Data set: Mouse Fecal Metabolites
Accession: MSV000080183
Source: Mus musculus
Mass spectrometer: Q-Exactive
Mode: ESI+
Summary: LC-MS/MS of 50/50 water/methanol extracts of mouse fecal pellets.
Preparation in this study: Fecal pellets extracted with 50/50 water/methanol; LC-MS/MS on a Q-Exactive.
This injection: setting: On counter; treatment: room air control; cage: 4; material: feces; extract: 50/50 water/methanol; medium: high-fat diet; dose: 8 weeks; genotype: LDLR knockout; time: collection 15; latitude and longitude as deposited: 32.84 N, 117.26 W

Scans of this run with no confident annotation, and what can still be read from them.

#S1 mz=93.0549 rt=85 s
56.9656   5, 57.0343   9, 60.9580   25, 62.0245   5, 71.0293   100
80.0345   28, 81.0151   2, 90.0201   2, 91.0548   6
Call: Composition C3H9O3+; not identified further. Much of the strong signal is not assigned to this ion.

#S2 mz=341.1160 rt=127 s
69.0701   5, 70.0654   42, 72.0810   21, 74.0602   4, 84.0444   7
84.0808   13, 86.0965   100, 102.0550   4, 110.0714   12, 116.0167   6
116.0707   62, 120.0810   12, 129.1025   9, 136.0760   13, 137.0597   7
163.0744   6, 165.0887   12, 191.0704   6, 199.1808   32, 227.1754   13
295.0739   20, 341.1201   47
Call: Mass differences fit C2H6O to 295.0739. By mass alone: 120.0810 C8H10N+, 116.0707 C5H10NO2+, 86.0965 C5H12N+, 84.0808 C5H10N+, 84.0444 C4H6NO+, 72.0810 C4H10N+, 70.0654 C4H8N+. Often a marker: 86.0965 (leucine or isoleucine immonium), 70.0654 (proline immonium); isomers are possible. Ranked ion formulas (unconfirmed): C15H21N2O5S+ (score 0.10, explains 80%).

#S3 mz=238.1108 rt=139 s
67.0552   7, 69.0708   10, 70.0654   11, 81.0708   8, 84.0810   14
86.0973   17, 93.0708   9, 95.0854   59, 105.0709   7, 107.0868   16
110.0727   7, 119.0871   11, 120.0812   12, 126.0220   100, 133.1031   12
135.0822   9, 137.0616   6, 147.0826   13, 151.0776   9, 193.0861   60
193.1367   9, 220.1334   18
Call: By mass alone: 120.0812 C8H10N+, 105.0709 C8H9+, 95.0854 C7H11+, 93.0708 C7H9+, 86.0973 C5H12N+, 84.0810 C5H10N+, 81.0708 C6H9+, 70.0654 C4H8N+, 69.0708 C5H9+, 67.0552 C5H7+. Often a marker: 86.0973 (leucine or isoleucine immonium); isomers are possible.

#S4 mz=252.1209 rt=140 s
56.9652   8, 57.0708   5 "C4H9+", 59.0500   5 "C3H7O+", 69.0707   6 "C5H9+", 70.0654   12 "C4H8N+"
72.0809   9 "C4H10N+", 81.0707   6 "C6H9+", 84.0808   17 "C5H10N+", 86.0965   21 "C5H12N+", 91.0551   5 "C7H7+"
93.0709   6 "C7H9+", 95.0866   6 "C7H11+", 105.0711   5, 110.0714   14, 119.0868   5
120.0810   14 "C8H10N+", 121.1025   4, 129.1024   9, 147.1177   5, 217.1256   5
234.1523   8, 252.1204   100 "C11H19NNaO4+ precursor"
Call: C11H19NNaO4+; most likely C11H19NO4 as [M+Na]+. No structure assigned. This ion alone may not settle the call.

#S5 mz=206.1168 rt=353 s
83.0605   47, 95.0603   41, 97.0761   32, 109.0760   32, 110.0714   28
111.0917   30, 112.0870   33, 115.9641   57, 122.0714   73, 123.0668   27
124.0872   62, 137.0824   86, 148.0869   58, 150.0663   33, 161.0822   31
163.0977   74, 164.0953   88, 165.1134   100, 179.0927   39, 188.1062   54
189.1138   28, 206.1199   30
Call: Best ion formula, uncertain: C12H16NO2+. This ion alone may not settle the call.
